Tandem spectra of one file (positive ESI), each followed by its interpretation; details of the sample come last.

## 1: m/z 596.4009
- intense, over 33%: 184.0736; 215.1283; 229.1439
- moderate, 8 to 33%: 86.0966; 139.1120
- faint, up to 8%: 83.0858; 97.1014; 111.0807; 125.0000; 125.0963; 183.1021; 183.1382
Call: Small ions: 139.1120 C9H15O+, 125.0963 C8H13O+, 86.0966 C5H12N+, 83.0858 C6H11+. tR 10.3 min.

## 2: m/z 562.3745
- intense, over 33%: 104.1073 [C5H14NO+]; 562.3750 [precursor]
- moderate, 8 to 33%: 132.1022 [C6H14NO2+]
- faint, up to 8%: 86.0967 [C5H12N+]
Call: Tentative composition C32H52NO7+. Likely class: Glycerolipids. tR 10.3 min.

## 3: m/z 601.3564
- intense, over 33%: 601.3575 [precursor]
- moderate, 8 to 33%: 345.2043; 431.2265 [C17H31N6O7+]
- faint, up to 8%: 93.0699 [C7H9+]; 95.0855 [C7H11+]; 104.1073 [C5H14NO+]; 109.1013 [C8H13+]; 119.0860 [C9H11+]; 440.3530; 458.3640; 473.1186; 476.3748
Call: Tentative composition C27H49N6O9+. This spectrum alone may not be enough to confirm it. tR 10.3 min.
Candidates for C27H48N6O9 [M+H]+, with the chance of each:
CCC(C)C(NC(=O)C1CCCN1C(=O)C(N)C(C)O)C(=O)NC(C)C(=O)NC(C(=O)NC(C(=O)O)C(C)C)C(C)O (in silico) 0.10
something else 0.90

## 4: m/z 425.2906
- intense, over 33%: 185.1540 [C11H21O2+]; 186.1574
- moderate, 8 to 33%: 83.0494 [C5H7O+]; 95.0493 [C6H7O+]; 109.1014 [C8H13+]; 117.0548 [C5H9O3+]; 155.0706 [C8H11O3+]; 193.1590 [C13H21O+]; 321.2065 [C19H29O4+]; 389.2698 [C24H37O4+ (loss of 2 H2O)]
- faint, up to 8%: 81.0702 [C6H9+]; 93.0701 [C7H9+]; 95.0857 [C7H11+]; 107.0857 [C8H11+]; 109.0650 [C7H9O+]; 121.1013 [C9H13+]; 123.1170 [C9H15+]; 135.1170 [C10H15+]; 145.1014 [C11H13+]; 151.1120 [C10H15O+]; 159.1171 [C12H15+]; 177.1277 [C12H17O+]; 195.1380 [C12H19O2+]; 407.2825
Call: C24H41O6+; most likely C24H40O6 as [M+H]+. No structure assigned. tR 10.2 min.

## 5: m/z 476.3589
- intense, over 33%: 476.3592 [precursor]
- moderate, 8 to 33%: 104.1072 [C5H14NO+]; 192.1233 [C8H18NO4+]
- faint, up to 8%: 81.0701 [C6H9+]; 83.0858 [C6H11+]; 85.1014 [C6H13+]; 89.0599; 95.0857 [C7H11+]; 97.1013 [C7H13+]; 109.1013 [C8H13+]; 123.1170 [C9H15+]; 132.1021 [C6H14NO2+]; 133.0861; 200.2013 [C12H26NO+]; 211.2057 [C14H27O+]; 248.1498 [C11H22NO5+]; 285.2429 [C17H33O3+]; 313.2379 [C18H33O4+]; 388.3435 [C22H46NO4+ (loss of C3H4O3)]
Call: Tentative composition C25H50NO7+. tR 10.4 min.
Candidates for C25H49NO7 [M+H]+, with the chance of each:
CCCCCCCCCCCCCC(=O)OCC(O)COCC(OCC[N+](C)(C)C)C(=O)[O-] (in silico) 0.15
something else 0.85

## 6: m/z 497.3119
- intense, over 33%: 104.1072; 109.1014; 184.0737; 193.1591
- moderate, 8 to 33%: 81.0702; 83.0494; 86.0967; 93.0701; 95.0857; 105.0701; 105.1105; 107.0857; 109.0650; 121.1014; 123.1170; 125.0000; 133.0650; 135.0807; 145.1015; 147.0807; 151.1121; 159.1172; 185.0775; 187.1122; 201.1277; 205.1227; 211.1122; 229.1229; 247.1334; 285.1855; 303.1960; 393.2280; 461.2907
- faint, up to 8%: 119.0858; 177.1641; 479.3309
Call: Precursor loses 2 H2O to 461.2907. Small ions: 159.1172 C12H15+, 151.1121 C10H15O+, 145.1015 C11H13+, 135.0807 C9H11O+, 123.1170 C9H15+, 121.1014 C9H13+, 119.0858 C9H11+, 109.1014 C8H13+, 109.0650 C7H9O+, 107.0857 C8H11+, 105.0701 C8H9+, 104.1072 C5H14NO+, 95.0857 C7H11+, 93.0701 C7H9+, 86.0967 C5H12N+, 83.0494 C5H7O+, 81.0702 C6H9+. tR 10.3 min.

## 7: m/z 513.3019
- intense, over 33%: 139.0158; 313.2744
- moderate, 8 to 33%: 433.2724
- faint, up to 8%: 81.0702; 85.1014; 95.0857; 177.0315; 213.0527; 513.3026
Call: Small ions: 95.0857 C7H11+, 85.1014 C6H13+. Candidate ion formulas, none certain: C29H46NaO4S+ (score 0.10, explains 96%). tR 10.2 min.

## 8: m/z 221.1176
- intense, over 33%: 161.0957 [C11H13O+ (loss of C2H4O2)]; 165.0541 [C9H9O3+ (loss of C4H8)]; 179.1060; 221.1166 [precursor]
- moderate, 8 to 33%: 137.0593 [C8H9O2+ (loss of C5H8O)]; 175.1112 [C12H15O+ (loss of CH2O2)]; 203.1060
Call: C13H17O3+; most likely C13H16O3 as [M+H]+. No structure assigned. tR 10.4 min.
Candidates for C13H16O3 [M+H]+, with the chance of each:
CC(=O)C=CC12OC1(C)C=CC(=O)C2(C)C 0.22
7-tert-butyl-1-oxaspiro[4.5]deca-6,9-diene-2,8-dione, CC(C)(C)C1=CC2(C=CC1=O)CCC(=O)O2 0.05
something else 0.73

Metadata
Source given for the study: environmental samples
Acquired on: Q Exactive
Sample: material: coastal water dissolved organic matter (PPL extract)
Data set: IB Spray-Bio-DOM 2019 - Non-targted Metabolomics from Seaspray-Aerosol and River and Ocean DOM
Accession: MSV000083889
